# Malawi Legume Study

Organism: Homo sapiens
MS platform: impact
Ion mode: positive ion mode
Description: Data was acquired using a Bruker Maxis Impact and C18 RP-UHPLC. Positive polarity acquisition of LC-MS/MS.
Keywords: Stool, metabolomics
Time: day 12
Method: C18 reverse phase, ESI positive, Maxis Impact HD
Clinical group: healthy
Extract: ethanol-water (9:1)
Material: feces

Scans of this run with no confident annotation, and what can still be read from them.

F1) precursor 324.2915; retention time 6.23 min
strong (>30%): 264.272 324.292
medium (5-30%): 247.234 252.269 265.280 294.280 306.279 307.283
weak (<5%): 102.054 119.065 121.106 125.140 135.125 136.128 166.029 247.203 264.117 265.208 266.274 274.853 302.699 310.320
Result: Ion formula C20H38NO2+; adduct and structure open. Much of the strong signal is not assigned to this ion.

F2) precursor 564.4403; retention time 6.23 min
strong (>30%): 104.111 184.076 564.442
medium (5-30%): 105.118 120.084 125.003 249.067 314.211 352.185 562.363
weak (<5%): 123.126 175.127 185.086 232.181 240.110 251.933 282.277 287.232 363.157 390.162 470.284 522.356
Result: Ion formula C30H63NO6P+; adduct and structure open.

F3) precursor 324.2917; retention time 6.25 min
strong (>30%): 264.270 [C18H34N+]
medium (5-30%): 112.035 121.111 217.133 252.270 [C17H34N+] 253.269 265.272 294.282 306.281 [C20H36NO+] 307.283 324.290 [precursor]
weak (<5%): 82.070 83.088 89.050 135.124 185.096 197.137 200.204 248.245 265.234 306.136 310.702
Result: Ion formula C20H38NO2+; adduct and structure open. A better scan would help confirm this.

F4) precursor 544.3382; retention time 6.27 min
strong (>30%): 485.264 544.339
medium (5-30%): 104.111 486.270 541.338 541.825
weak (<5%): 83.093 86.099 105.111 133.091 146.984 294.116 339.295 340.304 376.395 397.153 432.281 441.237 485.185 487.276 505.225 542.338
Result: Likely the lipid LPC 18:1 (C26H52NO7P, [M+Na]+).

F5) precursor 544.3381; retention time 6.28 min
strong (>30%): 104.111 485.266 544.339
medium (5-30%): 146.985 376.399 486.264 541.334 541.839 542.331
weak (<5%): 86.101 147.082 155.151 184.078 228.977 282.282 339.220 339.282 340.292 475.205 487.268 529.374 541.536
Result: Ion formula C26H52NNaO7P+; adduct and structure open.

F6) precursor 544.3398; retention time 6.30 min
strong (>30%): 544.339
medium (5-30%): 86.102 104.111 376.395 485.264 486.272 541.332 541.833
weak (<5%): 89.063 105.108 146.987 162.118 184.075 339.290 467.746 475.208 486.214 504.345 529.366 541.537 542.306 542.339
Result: C26H52NNaO7P+; most likely C26H52NO7P as [M+Na]+. No structure assigned.

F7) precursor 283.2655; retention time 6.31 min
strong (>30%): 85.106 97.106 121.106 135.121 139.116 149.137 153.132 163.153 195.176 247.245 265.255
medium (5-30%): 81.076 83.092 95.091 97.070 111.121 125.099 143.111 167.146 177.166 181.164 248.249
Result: Ion formula C18H35O2+; adduct and structure open. A better scan would help confirm this. Much of the strong signal is not assigned to this ion.

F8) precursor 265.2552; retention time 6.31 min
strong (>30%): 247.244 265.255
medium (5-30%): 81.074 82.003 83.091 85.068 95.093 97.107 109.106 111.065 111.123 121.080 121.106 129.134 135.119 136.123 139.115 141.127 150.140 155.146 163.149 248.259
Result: Neutral losses: H2O to 247.244. By mass alone: 163.149 C12H19+. Formula: undetermined. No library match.

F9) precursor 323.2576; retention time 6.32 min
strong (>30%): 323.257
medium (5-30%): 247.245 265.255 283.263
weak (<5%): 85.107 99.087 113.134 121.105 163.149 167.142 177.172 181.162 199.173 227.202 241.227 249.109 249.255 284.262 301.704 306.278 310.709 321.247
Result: Ion formula C20H35O3+; adduct and structure open.

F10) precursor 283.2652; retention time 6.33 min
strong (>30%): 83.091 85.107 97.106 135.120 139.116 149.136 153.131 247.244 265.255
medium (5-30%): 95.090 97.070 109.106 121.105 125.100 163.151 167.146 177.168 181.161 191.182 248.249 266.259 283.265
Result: Ion formula C18H35O2+; adduct and structure open. A better scan would help confirm this. Much of the strong signal is not assigned to this ion.

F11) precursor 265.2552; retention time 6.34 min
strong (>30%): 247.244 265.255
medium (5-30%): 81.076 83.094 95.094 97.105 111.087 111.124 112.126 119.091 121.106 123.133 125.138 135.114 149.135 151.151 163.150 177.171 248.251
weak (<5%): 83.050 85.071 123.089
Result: Ion formula C18H33O+; adduct and structure open. A better scan would help confirm this.

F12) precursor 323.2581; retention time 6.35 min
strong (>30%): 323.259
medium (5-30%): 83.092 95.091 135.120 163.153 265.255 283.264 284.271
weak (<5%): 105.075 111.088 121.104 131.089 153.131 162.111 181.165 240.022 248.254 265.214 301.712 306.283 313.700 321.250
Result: Ion formula C20H35O3+; adduct and structure open.

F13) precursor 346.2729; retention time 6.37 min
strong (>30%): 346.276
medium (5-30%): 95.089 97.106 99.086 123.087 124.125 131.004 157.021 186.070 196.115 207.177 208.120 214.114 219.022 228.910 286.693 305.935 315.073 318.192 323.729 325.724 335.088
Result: Ion formula probably C22H36NO2+. A better scan would help confirm this.

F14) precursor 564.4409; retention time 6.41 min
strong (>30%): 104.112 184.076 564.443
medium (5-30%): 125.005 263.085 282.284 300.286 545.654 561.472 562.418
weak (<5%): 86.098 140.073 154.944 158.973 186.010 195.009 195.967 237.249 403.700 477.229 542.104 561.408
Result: Ion formula C30H63NO6P+; adduct and structure open.

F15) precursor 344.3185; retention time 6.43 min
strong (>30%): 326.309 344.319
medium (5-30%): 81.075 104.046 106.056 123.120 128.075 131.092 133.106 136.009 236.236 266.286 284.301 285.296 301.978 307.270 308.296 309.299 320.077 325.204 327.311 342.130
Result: Ion formula probably C20H42NO3+.

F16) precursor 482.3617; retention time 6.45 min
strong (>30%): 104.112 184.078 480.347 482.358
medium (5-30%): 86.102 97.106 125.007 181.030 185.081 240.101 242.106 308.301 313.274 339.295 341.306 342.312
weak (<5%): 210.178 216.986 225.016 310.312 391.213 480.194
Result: Ion formula C24H53NO6P+; adduct and structure open. A better scan would help confirm this.

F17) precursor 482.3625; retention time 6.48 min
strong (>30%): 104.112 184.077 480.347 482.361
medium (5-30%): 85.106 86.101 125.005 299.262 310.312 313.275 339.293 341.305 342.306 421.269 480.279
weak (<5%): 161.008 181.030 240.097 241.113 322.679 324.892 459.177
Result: Ion formula C24H53NO6P+; adduct and structure open. A better scan would help confirm this.

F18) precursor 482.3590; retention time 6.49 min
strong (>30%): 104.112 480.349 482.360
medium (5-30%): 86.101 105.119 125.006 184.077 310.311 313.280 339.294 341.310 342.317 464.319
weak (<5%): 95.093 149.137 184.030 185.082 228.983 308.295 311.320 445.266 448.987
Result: Ion formula C24H53NO6P+; adduct and structure open. A better scan would help confirm this.

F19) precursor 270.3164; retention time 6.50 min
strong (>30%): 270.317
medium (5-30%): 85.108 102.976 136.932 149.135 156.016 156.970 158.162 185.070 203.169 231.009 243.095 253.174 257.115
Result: Ion formula probably C18H40N+.

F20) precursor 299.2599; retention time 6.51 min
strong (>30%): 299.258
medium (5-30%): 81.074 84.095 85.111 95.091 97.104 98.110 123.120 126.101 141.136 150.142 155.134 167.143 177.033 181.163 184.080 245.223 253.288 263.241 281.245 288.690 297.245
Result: Ion formula probably C18H35O3+.

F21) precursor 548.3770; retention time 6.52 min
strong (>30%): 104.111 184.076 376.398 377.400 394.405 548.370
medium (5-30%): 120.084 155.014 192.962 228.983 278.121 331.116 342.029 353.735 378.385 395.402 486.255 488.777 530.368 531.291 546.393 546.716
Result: Neutral losses: H2O to 530.368. Formula: undetermined. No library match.

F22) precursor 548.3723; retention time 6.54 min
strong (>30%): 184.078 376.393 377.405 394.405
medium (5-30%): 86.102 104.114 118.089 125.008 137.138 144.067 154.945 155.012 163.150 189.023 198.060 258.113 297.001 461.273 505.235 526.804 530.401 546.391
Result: Ion formula probably C28H55NO7P+.
